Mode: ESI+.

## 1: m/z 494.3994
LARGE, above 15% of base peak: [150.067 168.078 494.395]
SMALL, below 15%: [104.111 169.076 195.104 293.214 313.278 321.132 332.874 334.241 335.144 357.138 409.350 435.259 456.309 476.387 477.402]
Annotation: Tentative composition C26H57NO5P+. A better scan would help confirm this. (p = 0.76). It comes off at 420 s.
Peak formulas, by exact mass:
- 168.078 C5H15NO3P+
- 476.387 C26H55NO4P+ loss of H2O
- 494.395 C26H57NO5P+ (precursor)

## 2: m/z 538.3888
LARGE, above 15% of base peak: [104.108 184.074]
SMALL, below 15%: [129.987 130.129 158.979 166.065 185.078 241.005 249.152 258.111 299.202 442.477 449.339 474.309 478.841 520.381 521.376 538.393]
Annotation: Tentatively the lipid LPC 19:0 (C27H56NO7P, [M+H]+). (p = 0.58). It comes off at 421 s.
Peak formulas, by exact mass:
- 104.108 C5H14NO+
- 166.065 C12H8N+
- 449.339 C24H50O5P+ loss of C3H7NO2
- 520.381 C27H55NO6P+ loss of H2O

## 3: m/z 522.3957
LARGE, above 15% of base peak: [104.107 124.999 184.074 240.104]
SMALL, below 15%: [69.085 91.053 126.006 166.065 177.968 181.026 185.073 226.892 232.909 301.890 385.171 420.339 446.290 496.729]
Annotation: Likely the lipid LPC O-19:1 (C27H56NO6P, [M+H]+). (p = 0.75). It comes off at 435 s.
Peak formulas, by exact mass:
- 91.053 C7H7+
- 104.107 C5H14NO+
- 124.999 C2H6O4P+

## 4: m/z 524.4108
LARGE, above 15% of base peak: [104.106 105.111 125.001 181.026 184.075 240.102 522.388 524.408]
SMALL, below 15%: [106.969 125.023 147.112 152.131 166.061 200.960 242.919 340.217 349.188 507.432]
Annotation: Tentative composition C27H59NO6P+. It comes off at 437 s.

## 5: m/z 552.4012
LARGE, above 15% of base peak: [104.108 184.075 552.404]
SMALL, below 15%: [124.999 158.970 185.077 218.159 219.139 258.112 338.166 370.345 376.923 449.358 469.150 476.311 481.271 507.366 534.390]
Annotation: Tentatively the lipid LPC 20:0 (C28H58NO7P, [M+H]+). (p = 0.58). It comes off at 439 s.
Peak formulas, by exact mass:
- 104.108 C5H14NO+
- 124.999 C2H6O4P+
- 158.970 CH4O7P+
- 219.139 C14H19O2+
- 370.345 C26H44N+
- 449.358 C28H49O4+
- 534.390 C28H57NO6P+ loss of H2O
- 552.404 C28H59NO7P+ (precursor)

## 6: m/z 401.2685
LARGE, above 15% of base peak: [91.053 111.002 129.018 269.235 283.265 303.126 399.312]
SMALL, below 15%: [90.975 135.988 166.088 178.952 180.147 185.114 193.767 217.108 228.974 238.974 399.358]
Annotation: Tentative composition C23H38NaO4+. Another ion of the same compound would help confirm this. Some main peaks are unassigned, so the spectrum may be mixed. It comes off at 442 s.

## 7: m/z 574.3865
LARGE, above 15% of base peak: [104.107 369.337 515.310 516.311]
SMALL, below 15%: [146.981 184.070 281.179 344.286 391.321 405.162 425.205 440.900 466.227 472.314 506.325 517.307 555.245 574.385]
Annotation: Likely the lipid LPC 20:0 (C28H58NO7P, [M+Na]+). (p = 0.76). It comes off at 442 s.
Peak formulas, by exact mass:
- 104.107 C5H14NO+
- 146.981 C2H5NaO4P+
- 369.337 C23H45O3+
- 515.310 C25H49NaO7P+ loss of C3H9N
- 574.385 C28H58NNaO7P+ (precursor)

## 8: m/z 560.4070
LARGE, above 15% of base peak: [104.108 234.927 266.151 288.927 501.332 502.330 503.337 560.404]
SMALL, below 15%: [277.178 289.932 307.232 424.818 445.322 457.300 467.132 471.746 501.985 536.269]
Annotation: Likely the lipid LPC O-20:0 (C28H60NO6P, [M+Na]+). A better scan would help confirm this. (p = 0.71). It comes off at 457 s.
Peak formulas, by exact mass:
- 104.108 C5H14NO+
- 457.300 C23H47NaO5P+
- 501.332 C25H51NaO6P+ loss of C3H9N
- 502.330 C24H50NNaO6P+ loss of C4H10
- 560.404 C28H60NNaO6P+ (precursor)

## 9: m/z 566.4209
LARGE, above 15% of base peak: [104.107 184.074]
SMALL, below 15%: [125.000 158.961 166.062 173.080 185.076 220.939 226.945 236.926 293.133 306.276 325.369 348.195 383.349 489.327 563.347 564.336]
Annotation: Tentatively the lipid LPC 21:0 (C29H60NO7P, [M+H]+). (p = 0.65). It comes off at 459 s.
Peak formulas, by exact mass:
- 104.107 C5H14NO+
- 125.000 C2H6O4P+
- 166.062 C5H13NO3P+
- 173.080 C8H13O4+
- 306.276 C20H36NO+
- 383.349 C24H47O3+
- 489.327 C26H50O6P+ loss of C3H11NO

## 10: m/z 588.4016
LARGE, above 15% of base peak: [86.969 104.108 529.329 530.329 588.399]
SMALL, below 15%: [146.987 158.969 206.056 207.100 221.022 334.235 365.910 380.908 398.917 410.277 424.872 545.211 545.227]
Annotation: Likely the lipid LPC 21:0 (C29H60NO7P, [M+Na]+). (p = 0.74). It comes off at 461 s.
Peak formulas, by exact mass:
- 86.969 NaO4+
- 104.108 C5H14NO+
- 410.277 C21H42NNaO3P+
- 529.329 C26H51NaO7P+ loss of C3H9N
- 588.399 C29H60NNaO7P+ (precursor)

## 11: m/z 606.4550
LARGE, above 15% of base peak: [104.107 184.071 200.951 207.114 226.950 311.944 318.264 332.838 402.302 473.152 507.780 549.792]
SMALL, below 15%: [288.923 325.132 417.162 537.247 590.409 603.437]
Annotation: Ion formula C32H65NO7P+; adduct and structure open. A better scan would help confirm this. Some main peaks are unassigned, so the spectrum may be mixed. It comes off at 496 s.

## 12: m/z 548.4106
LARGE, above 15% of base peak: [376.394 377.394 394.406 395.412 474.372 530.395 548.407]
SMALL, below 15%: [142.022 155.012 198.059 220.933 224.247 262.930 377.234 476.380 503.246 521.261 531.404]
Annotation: Likely the lipid LPE O-24:2 (C29H58NO6P, [M+H]+). A better scan would help confirm this. (p = 0.73). It comes off at 500 s.
Peak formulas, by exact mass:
- 376.394 C26H50N+
- 394.406 C26H52NO+
- 474.372 C26H53NO4P+ loss of C3H6O2
- 476.380 C26H55NO4P+ loss of C3H4O2
- 530.395 C29H57NO5P+ loss of H2O
- 548.407 C29H59NO6P+ (precursor)

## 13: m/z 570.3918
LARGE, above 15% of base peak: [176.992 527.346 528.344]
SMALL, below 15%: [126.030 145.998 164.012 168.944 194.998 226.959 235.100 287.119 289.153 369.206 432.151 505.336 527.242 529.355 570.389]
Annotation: Likely the lipid LPE O-24:2 (C29H58NO6P, [M+Na]+). Another ion of the same compound would help confirm this. (p = 0.70). It comes off at 502 s.
Peak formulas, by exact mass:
- 176.992 C3H7NaO5P+
- 527.346 C27H53NaO6P+ loss of C2H5N
- 528.344 C26H52NNaO6P+ loss of C3H6
- 529.355 C27H55NaO6P+ loss of C2H3N
- 570.389 C29H58NNaO6P+ (precursor)

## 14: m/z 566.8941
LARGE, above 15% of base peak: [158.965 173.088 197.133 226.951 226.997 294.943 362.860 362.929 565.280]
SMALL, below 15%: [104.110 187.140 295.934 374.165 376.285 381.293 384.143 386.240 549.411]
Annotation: Probably not a sample metabolite as such: salt cluster ion, C8O8F12Na5+. A better scan would help confirm this. (p = 0.76). It comes off at 514 s.

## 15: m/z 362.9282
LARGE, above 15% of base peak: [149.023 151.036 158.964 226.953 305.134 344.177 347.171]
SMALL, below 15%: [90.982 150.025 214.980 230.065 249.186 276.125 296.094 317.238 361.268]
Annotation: Probably not a sample metabolite as such: salt cluster ion, C5H5O10Na6+. A better scan would help confirm this. (p = 0.94). It comes off at 518 s.

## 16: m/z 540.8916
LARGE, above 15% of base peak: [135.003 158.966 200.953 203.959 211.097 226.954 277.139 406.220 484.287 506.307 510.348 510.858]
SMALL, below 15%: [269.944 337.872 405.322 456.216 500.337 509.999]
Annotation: Reads as inorganic or metal-containing ion. A better scan would help confirm this. (p = 0.61). It comes off at 535 s.

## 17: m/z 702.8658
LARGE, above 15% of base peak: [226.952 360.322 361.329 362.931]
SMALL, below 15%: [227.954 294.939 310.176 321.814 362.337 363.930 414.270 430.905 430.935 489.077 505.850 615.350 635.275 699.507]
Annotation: Probably not a sample metabolite as such: salt cluster ion, C7H14O21P2Na9+. A better scan would help confirm this. (p = 0.73). It comes off at 551 s.

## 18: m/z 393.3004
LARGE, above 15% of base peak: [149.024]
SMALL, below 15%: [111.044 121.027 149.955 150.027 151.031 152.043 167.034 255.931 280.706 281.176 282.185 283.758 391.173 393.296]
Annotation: Ion C22H42NaO4+, likely [M+Na]+ of C22H42O4; structure open. It comes off at 552 s.

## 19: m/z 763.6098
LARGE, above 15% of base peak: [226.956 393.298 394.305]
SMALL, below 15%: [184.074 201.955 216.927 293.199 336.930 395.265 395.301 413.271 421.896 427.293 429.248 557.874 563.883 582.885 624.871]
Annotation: Ion formula C44H84NaO8+; adduct and structure open. A better scan would help confirm this. (p = 0.92). It comes off at 554 s.

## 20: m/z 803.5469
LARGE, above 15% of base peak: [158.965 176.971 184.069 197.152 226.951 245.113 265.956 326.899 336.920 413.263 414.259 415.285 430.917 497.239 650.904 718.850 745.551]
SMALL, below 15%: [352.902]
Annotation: Ion formula C48H76NaO8+; adduct and structure open. A better scan would help confirm this. Some main peaks are unassigned, so the spectrum may be mixed. It comes off at 555 s.

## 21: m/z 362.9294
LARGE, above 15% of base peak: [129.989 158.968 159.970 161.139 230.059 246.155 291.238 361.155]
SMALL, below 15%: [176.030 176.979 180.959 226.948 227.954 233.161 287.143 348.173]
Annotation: Reads as inorganic or metal-containing ion. A better scan would help confirm this. (p = 0.76). It comes off at 556 s.

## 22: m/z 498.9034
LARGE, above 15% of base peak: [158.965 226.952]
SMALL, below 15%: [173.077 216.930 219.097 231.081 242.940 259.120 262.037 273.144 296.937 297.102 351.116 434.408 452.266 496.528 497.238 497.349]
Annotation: Reads as inorganic or metal-containing ion. A better scan would help confirm this. (p = 0.78). It comes off at 556 s.

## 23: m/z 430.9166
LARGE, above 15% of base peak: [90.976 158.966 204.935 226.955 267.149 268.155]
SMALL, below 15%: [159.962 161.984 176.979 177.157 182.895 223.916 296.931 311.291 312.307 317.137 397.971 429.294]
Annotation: Reads as inorganic or metal-containing ion. A better scan would help confirm this. (p = 0.70). It comes off at 559 s.

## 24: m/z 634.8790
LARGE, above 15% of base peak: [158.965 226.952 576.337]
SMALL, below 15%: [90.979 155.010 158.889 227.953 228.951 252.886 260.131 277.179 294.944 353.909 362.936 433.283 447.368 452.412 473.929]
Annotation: Reads as inorganic or metal-containing ion. A better scan would help confirm this. (p = 0.78). It comes off at 571 s.

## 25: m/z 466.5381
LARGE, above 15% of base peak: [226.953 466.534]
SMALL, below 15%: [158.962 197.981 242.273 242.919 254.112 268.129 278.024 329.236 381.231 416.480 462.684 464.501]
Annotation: Tentative composition C32H68N+. A better scan would help confirm this. It comes off at 573 s.

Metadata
Study organism: Scleractinia
MS platform: maXis
Preparation in this study: Scrapings from ARMS units extracted and analysed by LC-MS/MS on a Bruker maXis qTOF.
Run details: setting: coral reef with pH gradient, Papua New Guinea; method: maXis qTOF LC-MS; material: ARMS unit scrapings
Data set: Papua New Guinea pH gradient ARMS
